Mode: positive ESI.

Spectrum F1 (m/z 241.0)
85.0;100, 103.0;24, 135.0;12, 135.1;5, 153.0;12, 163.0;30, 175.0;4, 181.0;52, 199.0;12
Reads as inorganic or metal-containing ion. Eluted at 1.1 min.

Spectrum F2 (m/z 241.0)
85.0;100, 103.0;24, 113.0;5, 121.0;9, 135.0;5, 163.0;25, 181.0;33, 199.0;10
Reads as inorganic or metal-containing ion. Eluted at 0.9 min.

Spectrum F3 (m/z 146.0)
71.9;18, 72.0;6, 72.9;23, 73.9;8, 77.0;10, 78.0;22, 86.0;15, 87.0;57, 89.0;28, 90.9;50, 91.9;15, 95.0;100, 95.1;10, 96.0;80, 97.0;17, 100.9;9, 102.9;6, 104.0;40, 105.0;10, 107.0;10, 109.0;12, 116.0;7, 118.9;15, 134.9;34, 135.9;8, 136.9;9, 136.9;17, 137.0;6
Reads as inorganic or metal-containing ion. This scan alone may not settle the call. Eluted at 0.7 min.

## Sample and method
Acquired on: Maxis II HD Bruker q-TOF
Run type: standard
Study: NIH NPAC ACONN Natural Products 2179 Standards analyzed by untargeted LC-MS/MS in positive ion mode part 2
